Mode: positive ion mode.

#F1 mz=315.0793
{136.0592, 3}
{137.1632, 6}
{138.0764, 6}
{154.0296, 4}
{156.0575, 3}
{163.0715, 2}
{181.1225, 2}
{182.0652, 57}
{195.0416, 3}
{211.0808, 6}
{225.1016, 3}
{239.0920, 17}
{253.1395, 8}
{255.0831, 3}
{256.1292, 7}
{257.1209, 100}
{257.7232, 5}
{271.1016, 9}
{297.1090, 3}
Ion formula C10H16N2NaO8+; adduct and structure open. A better scan would help confirm this. Some main peaks are unassigned, so the spectrum may be mixed. tR 3.4 min.

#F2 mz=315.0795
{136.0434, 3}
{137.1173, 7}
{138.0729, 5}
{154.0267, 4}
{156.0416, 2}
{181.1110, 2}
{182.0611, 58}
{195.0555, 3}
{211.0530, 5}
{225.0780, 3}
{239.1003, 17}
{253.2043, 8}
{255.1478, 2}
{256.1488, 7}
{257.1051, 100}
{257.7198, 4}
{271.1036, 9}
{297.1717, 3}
Ion formula probably C10H16N2NaO8+. A better scan would help confirm this. Some main peaks are unassigned, so the spectrum may be mixed. tR 3.4 min.

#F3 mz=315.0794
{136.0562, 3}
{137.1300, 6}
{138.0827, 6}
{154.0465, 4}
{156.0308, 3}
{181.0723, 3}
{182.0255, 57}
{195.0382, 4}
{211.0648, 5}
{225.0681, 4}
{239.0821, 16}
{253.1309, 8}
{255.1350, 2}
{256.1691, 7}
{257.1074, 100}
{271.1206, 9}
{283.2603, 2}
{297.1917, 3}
Ion formula probably C10H16N2NaO8+. A better scan would help confirm this. Some main peaks are unassigned, so the spectrum may be mixed. tR 3.5 min.

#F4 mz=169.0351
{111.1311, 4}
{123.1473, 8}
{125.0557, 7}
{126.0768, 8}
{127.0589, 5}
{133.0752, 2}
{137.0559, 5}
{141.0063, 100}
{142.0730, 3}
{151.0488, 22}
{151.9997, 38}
Ion formula probably C5H5N4O3+. A better scan would help confirm this. Some main peaks are unassigned, so the spectrum may be mixed. tR 3.4 min.

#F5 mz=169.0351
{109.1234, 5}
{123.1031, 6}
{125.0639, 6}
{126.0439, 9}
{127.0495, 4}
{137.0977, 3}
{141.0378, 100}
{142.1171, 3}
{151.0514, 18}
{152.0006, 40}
Ion formula C5H5N4O3+; adduct and structure open. A better scan would help confirm this. tR 3.5 min.

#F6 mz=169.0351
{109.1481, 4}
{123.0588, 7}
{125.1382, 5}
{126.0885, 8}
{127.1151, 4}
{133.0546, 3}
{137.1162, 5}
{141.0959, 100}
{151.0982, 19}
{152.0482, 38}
Ion formula C5H5N4O3+; adduct and structure open. A better scan would help confirm this. Some main peaks are unassigned, so the spectrum may be mixed. tR 3.4 min.

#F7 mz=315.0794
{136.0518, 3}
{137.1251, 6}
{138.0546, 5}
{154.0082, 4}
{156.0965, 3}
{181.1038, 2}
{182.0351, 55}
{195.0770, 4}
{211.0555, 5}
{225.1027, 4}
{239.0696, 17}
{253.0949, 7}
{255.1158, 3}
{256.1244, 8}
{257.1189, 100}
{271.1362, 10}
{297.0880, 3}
Ion formula probably C10H16N2NaO8+. A better scan would help confirm this. Some main peaks are unassigned, so the spectrum may be mixed. tR 3.4 min.

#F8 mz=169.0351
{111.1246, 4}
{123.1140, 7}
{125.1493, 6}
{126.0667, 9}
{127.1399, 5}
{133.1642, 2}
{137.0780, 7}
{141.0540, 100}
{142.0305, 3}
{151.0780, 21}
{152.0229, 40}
Ion formula C5H5N4O3+; adduct and structure open. A better scan would help confirm this. Some main peaks are unassigned, so the spectrum may be mixed. tR 3.4 min.

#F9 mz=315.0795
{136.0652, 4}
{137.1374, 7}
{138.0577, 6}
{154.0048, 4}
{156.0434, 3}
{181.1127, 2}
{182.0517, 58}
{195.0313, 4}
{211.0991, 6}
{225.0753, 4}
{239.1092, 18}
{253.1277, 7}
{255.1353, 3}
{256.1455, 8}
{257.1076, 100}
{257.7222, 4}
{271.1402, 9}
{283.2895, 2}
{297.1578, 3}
Ion formula probably C10H16N2NaO8+. A better scan would help confirm this. Some main peaks are unassigned, so the spectrum may be mixed. tR 3.5 min.

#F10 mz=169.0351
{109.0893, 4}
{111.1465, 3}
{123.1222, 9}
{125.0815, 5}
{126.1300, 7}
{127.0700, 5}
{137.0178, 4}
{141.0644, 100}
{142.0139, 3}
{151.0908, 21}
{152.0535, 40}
Ion formula C5H5N4O3+; adduct and structure open. A better scan would help confirm this. Some main peaks are unassigned, so the spectrum may be mixed. tR 3.4 min.

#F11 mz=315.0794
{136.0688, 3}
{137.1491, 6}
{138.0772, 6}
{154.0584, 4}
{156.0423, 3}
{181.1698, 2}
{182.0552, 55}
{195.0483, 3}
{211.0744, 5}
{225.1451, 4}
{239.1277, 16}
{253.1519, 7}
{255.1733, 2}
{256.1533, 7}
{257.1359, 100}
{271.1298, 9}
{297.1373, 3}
Ion formula probably C10H16N2NaO8+. A better scan would help confirm this. Some main peaks are unassigned, so the spectrum may be mixed. tR 3.5 min.

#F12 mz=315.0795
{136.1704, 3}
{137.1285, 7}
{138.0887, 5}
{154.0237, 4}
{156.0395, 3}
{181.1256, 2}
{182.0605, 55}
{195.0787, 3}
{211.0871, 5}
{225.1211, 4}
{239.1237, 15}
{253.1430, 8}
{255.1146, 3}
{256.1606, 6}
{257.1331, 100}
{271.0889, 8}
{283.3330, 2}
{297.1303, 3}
Ion formula probably C10H16N2NaO8+. A better scan would help confirm this. Some main peaks are unassigned, so the spectrum may be mixed. tR 3.5 min.

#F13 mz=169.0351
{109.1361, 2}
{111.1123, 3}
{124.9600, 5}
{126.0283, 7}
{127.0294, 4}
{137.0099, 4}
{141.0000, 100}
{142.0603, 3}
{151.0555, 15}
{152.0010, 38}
Ion formula probably C5H5N4O3+. A better scan would help confirm this. Some main peaks are unassigned, so the spectrum may be mixed. tR 3.5 min.

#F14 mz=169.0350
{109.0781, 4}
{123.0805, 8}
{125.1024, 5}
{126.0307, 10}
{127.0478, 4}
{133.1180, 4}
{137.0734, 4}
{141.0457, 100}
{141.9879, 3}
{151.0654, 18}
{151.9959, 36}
Ion formula C5H5N4O3+; adduct and structure open. A better scan would help confirm this. Some main peaks are unassigned, so the spectrum may be mixed. tR 3.5 min.

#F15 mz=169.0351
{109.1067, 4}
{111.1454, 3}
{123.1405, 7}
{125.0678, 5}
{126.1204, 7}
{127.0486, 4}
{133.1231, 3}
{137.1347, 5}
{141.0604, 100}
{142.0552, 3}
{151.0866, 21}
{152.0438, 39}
Ion formula C5H5N4O3+; adduct and structure open. A better scan would help confirm this. Some main peaks are unassigned, so the spectrum may be mixed. tR 3.4 min.

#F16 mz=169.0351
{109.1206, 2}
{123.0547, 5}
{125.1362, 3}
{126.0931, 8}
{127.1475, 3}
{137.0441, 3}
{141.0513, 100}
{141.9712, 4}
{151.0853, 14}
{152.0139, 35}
Ion formula C5H5N4O3+; adduct and structure open. A better scan would help confirm this. Some main peaks are unassigned, so the spectrum may be mixed. tR 3.5 min.

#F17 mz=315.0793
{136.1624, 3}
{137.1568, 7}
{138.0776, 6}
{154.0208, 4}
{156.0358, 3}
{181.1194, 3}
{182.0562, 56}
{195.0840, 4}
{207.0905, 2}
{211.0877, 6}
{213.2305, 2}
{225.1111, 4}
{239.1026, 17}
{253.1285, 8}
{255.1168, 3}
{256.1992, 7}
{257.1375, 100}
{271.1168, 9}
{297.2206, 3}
Ion formula probably C10H16N2NaO8+. A better scan would help confirm this. Some main peaks are unassigned, so the spectrum may be mixed. tR 3.4 min.

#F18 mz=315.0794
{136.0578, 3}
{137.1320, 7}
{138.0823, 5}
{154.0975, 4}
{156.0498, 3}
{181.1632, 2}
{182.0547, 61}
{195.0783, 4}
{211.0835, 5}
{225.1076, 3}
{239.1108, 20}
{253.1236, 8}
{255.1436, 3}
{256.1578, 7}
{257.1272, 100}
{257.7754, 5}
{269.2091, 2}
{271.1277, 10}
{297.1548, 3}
Ion formula probably C10H16N2NaO8+. A better scan would help confirm this. Some main peaks are unassigned, so the spectrum may be mixed. tR 3.4 min.

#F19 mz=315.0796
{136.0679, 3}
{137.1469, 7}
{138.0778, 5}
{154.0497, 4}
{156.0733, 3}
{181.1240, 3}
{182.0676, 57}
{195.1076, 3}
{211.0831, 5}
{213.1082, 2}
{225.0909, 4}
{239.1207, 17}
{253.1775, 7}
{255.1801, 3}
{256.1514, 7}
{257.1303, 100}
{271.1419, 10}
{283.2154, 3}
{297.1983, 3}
Ion formula probably C10H16N2NaO8+. A better scan would help confirm this. Some main peaks are unassigned, so the spectrum may be mixed. tR 3.6 min.

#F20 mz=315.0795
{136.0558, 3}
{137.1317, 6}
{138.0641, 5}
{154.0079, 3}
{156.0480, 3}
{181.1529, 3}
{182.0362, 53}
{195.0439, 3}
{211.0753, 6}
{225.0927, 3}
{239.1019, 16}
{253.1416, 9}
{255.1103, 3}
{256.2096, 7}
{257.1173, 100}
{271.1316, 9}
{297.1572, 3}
Ion formula probably C10H16N2NaO8+. A better scan would help confirm this. Some main peaks are unassigned, so the spectrum may be mixed. tR 3.5 min.

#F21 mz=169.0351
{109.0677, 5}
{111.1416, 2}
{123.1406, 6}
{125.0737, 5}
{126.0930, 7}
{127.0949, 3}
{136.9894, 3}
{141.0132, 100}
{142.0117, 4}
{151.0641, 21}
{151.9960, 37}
Ion formula C5H5N4O3+; adduct and structure open. A better scan would help confirm this. Some main peaks are unassigned, so the spectrum may be mixed. tR 3.5 min.

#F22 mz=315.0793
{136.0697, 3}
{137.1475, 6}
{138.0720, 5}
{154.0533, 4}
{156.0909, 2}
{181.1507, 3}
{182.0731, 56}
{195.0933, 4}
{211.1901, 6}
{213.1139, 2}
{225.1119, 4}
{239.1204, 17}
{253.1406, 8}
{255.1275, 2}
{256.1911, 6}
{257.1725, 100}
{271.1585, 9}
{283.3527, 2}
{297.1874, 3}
Ion formula probably C10H16N2NaO8+. A better scan would help confirm this. Some main peaks are unassigned, so the spectrum may be mixed. tR 3.5 min.

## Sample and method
Sample origin: Homo sapiens
Instrument: LTQ Orbitrap Velos (Thermo Scientific)
Sample metadata: material: maternal plasma
Data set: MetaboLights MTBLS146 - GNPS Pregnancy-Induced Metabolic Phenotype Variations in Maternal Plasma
Keywords: Homo sapiens
